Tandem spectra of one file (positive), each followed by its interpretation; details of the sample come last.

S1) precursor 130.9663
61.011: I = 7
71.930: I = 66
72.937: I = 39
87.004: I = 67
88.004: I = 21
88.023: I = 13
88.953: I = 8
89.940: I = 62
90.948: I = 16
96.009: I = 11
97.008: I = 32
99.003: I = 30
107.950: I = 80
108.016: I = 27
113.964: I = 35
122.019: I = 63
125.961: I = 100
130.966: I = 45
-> Probably not a sample metabolite as such: iron adduct ion, FeC2H5NO2+. Retention time: 72 s.

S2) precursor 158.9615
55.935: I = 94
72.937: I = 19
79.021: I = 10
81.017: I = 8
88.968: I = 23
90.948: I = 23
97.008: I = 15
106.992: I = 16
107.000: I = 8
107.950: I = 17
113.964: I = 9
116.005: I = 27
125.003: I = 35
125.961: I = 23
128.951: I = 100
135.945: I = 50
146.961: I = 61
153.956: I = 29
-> Reads as inorganic or metal-containing ion. Retention time: 74 s.

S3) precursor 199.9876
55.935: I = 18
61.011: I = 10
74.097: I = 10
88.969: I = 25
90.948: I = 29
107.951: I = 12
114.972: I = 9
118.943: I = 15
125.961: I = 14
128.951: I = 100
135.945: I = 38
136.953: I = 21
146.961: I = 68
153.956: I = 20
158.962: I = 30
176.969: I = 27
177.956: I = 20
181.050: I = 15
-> Reads as inorganic or metal-containing ion. Retention time: 75 s.

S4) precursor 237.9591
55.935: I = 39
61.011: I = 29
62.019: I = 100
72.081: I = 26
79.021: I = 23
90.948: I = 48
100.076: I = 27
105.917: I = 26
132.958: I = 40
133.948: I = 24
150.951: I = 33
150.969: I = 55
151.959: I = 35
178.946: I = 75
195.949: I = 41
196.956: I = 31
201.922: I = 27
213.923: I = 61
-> Reads as inorganic or metal-containing ion. Retention time: 75 s.

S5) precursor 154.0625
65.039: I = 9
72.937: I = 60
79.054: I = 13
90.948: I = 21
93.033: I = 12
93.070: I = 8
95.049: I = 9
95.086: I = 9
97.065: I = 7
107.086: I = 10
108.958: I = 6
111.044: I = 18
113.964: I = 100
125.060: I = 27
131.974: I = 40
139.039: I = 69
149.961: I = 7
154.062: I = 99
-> Fragments with one fitting formula: 139.039 C7H7O3+, 125.060 C7H9O2+, 111.044 C6H7O2+, 97.065 C6H9O+, 95.049 C6H7O+, 93.070 C7H9+, 93.033 C6H5O+, 79.054 C6H7+, 65.039 C5H5+. No formula scored well. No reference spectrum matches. Retention time: 76 s.

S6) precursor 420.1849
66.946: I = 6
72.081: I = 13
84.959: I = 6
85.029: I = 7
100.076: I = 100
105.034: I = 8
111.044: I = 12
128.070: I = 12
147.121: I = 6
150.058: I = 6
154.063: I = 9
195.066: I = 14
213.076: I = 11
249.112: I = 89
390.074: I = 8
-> Fragments with one fitting formula: 128.070 C6H10NO2+, 100.076 C5H10NO+, 85.029 C4H5O2+, 72.081 C4H10N+. Tentative formulas, best first: C22H30NO5S+ (83% of fragment height). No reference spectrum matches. Retention time: 76 s.

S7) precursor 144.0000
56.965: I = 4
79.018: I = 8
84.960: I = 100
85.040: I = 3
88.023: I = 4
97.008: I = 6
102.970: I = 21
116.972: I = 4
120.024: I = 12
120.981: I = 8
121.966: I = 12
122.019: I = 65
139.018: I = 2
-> Reads as inorganic or metal-containing ion. Retention time: 76 s.

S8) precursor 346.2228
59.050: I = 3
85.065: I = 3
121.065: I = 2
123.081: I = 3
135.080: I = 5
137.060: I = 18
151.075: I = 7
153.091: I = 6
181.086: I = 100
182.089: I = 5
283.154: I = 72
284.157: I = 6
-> Tentative composition C17H32NO6+. This spectrum alone may not be enough to confirm it. Retention time: 77 s.
Assigned peaks: m/z 135.080 C9H11O+; m/z 137.060 C8H9O2+; m/z 151.075 C9H11O2+; m/z 153.091 C9H13O2+; m/z 181.086 C10H13O3+; m/z 283.154 C15H23O5+ loss of C2H9NO

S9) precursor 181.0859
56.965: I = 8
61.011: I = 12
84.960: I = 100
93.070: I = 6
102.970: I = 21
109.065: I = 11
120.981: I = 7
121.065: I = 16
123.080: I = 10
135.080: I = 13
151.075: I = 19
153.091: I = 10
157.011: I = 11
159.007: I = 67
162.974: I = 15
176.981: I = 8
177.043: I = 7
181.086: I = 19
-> Tentative composition C10H13O3+. Much of the strong signal is not assigned to this ion. Retention time: 78 s.

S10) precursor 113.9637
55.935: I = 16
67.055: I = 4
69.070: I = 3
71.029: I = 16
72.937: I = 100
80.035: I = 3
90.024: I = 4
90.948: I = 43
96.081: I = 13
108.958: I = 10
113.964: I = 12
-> Probably not a sample metabolite as such: iron adduct ion, FeC2H4NO+. Retention time: 78 s.

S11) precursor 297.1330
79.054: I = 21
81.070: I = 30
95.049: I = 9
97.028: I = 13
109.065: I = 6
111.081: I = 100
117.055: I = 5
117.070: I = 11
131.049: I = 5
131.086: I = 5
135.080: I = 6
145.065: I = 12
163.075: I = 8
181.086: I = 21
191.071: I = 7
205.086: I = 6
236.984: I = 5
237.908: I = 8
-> Tentative composition C15H21O6+. Retention time: 79 s.
Assigned peaks: m/z 79.054 C6H7+; m/z 81.070 C6H9+; m/z 95.049 C6H7O+; m/z 97.028 C5H5O2+; m/z 109.065 C7H9O+; m/z 111.081 C7H11O+; m/z 117.055 C5H9O3+; m/z 117.070 C9H9+; m/z 131.049 C9H7O+; m/z 131.086 C10H11+; m/z 135.080 C9H11O+; m/z 145.065 C10H9O+; m/z 163.075 C10H11O2+; m/z 181.086 C10H13O3+; m/z 191.071 C11H11O3+; m/z 205.086 C12H13O3+ loss of C3H8O3

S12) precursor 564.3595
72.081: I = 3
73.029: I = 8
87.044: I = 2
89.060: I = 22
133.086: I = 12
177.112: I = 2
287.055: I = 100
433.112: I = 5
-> Composition C24H54NO13+; not identified further. Retention time: 80 s.

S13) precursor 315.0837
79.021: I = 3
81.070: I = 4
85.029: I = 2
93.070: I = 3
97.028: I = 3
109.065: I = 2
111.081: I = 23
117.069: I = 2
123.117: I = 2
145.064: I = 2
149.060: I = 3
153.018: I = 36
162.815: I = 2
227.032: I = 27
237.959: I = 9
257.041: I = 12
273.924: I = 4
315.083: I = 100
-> Likely formula C15H16O6 ([M+Na]+, ion C15H16NaO6+). Retention time: 81 s.
Assigned peaks: m/z 81.070 C6H9+; m/z 85.029 C4H5O2+; m/z 93.070 C7H9+; m/z 97.028 C5H5O2+; m/z 109.065 C7H9O+; m/z 111.081 C7H11O+; m/z 117.069 C9H9+; m/z 145.064 C10H9O+; m/z 149.060 C9H9O2+; m/z 153.018 C7H5O4+; m/z 227.032 C11H8NaO4+ loss of C4H8O2; m/z 257.041 C12H10NaO5+ loss of C3H6O; m/z 315.083 precursor

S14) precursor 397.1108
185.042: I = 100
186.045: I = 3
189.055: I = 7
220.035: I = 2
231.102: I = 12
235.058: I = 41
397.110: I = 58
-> [M+Na]+ of C16H22O10; probably 1-O-(3,4,5-Trimethoxybenzoyl)-b-D-glucopyranoside, COc1cc(C(=O)OC2OC(CO)C(O)C(O)C2O)cc(OC)c1OC or a near isomer. Retention time: 81 s.
Assigned peaks: m/z 185.042 C6H10NaO5+; m/z 189.055 C11H9O3+; m/z 231.102 C14H15O3+; m/z 235.058 C10H12NaO5+; m/z 397.110 precursor
Possible structures for C16H22O10 [M+Na]+ (probability): 1-O-(3,4,5-Trimethoxybenzoyl)-b-D-glucopyranoside, COc1cc(C(=O)OC2OC(CO)C(O)C(O)C2O)cc(OC)c1OC: 13%; not listed: 87%

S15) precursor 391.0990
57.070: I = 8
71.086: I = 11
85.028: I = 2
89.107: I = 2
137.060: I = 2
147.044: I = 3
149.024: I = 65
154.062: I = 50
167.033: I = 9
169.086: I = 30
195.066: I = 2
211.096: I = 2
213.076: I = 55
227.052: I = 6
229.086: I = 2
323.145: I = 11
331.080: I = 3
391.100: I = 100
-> Fragments with one fitting formula: 71.086 C5H11+, 57.070 C4H9+. Tentative formulas, best first: C15H23N2O6S2+ (92% of fragment height); C17H20NaO9+ (90% of fragment height). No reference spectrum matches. Retention time: 81 s.

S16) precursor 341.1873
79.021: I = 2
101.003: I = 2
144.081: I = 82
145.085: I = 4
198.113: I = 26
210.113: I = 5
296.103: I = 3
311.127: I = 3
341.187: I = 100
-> Tentatively Yohimbic Acid, O=C(O)C1C(O)CCC2CN3CCc4c([nH]c5ccccc45)C3CC21 (C20H24N2O3, [M+H]+). Retention time: 83 s.
Assigned peaks: m/z 144.081 C10H10N+; m/z 198.113 C10H16NO3+; m/z 210.113 C11H16NO3+; m/z 341.187 precursor
Possible structures for C20H24N2O3 [M+H]+ (probability): Yohimbic Acid, O=C(O)C1C(O)CCC2CN3CCc4c([nH]c5ccccc45)C3CC21: 52%; O=C(O)C1CCCC2CN3CCc4c([nH]c5ccccc45)C3C(O)C21: 7%; CC1OCC(C(=O)O)C2CC3c4[nH]c5ccccc5c4CCN3CC12 (in silico): 4%; not listed: 37%

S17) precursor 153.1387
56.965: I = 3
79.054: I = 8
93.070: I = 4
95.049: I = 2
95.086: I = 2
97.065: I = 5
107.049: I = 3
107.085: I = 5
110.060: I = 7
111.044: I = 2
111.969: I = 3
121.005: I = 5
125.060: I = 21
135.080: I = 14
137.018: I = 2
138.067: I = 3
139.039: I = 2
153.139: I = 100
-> Tentative composition C9H17N2+. Retention time: 83 s.

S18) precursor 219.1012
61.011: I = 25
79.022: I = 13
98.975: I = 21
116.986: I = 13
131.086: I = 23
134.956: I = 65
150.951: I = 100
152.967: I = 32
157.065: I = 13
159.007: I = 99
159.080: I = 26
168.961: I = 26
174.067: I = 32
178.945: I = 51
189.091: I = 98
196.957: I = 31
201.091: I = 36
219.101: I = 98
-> Tentative composition C13H15O3+. Much of the strong signal is not assigned to this ion. Retention time: 83 s.

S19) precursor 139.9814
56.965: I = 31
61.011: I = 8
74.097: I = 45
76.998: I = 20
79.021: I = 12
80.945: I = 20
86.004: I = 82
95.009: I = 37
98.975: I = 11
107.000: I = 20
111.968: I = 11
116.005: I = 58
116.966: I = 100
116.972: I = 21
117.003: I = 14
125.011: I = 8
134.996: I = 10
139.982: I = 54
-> Reads as inorganic or metal-containing ion. This scan alone may not settle the call. Retention time: 83 s.

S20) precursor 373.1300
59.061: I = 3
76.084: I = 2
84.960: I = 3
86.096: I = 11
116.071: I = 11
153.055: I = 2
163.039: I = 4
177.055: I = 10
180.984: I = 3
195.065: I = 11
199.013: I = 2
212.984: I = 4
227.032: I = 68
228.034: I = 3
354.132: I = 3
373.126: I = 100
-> Fragments with one fitting formula: 116.071 C5H10NO2+, 86.096 C5H12N+. Possible markers: 86.096 (leucine or isoleucine immonium). No formula scored well. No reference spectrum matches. Retention time: 83 s.

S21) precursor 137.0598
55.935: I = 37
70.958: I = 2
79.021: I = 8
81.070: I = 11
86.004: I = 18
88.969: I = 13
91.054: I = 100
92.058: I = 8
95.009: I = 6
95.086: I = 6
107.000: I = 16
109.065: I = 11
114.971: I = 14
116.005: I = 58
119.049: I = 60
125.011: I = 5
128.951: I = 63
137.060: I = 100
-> Tentative composition C8H9O2+. Possibly formed in the source. Retention time: 84 s.

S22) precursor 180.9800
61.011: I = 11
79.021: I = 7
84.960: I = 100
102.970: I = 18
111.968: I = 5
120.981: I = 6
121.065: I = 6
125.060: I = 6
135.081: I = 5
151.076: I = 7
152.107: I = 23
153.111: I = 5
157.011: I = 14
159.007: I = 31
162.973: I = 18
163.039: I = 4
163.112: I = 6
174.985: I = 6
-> No formula scored well. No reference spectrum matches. Retention time: 84 s.

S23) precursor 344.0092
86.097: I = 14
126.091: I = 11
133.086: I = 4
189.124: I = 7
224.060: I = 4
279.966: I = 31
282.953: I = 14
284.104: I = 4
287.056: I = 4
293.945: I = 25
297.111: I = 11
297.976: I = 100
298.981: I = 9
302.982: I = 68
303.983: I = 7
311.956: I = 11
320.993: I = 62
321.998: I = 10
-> Fragments with one fitting formula: 126.091 C7H12NO+, 86.097 C5H12N+. No formula scored well. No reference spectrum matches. Retention time: 84 s.

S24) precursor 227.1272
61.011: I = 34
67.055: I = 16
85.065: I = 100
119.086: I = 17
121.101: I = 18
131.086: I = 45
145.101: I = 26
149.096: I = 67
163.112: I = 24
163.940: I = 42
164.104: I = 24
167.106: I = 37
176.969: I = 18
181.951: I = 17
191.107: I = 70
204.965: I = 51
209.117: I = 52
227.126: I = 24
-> Likely formula C12H18O4 ([M+H]+, ion C12H19O4+). Retention time: 85 s.
Assigned peaks: m/z 67.055 C5H7+; m/z 85.065 C5H9O+; m/z 119.086 C9H11+; m/z 121.101 C9H13+; m/z 131.086 C10H11+ loss of C2H8O4; m/z 145.101 C11H13+ loss of CH6O4; m/z 149.096 C10H13O+ loss of C2H6O3; m/z 163.112 C11H15O+ loss of CH2O2 + H2O; m/z 167.106 C10H15O2+ loss of C2H4O2; m/z 191.107 C12H15O2+ loss of 2 H2O; m/z 209.117 C12H17O3+ loss of H2O; m/z 227.126 precursor
Possible structures for C12H18O4 [M+H]+ (probability): 12-hydroxyjasmonic acid, O=C(O)CC1CCC(=O)C1CC=CCCO: 14%; 5-[2-(5-acetyloxolan-2-yl)ethyl]oxolan-2-one, CC(=O)C1CCC(CCC2CCC(=O)O2)O1: 3%; not listed: 83%

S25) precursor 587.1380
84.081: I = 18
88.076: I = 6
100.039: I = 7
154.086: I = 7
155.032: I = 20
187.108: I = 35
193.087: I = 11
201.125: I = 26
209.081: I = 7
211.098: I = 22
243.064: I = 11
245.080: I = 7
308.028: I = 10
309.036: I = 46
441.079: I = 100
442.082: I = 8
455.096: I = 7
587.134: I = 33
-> Mass differences fit C6H10O4 to 441.079. Fragments with one fitting formula: 154.086 C8H12NO2+, 100.039 C4H6NO2+, 88.076 C4H10NO+, 84.081 C5H10N+. Possible markers: 84.081 (lysine or pipecolate immonium). No formula scored well. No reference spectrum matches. Retention time: 86 s.

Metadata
Instrument: Q-Exactive plus
Material: NIH standard mixture
Method: MS1 resolution 17K, TOP8
Dose: concentration level 1
Run type: standard
Study: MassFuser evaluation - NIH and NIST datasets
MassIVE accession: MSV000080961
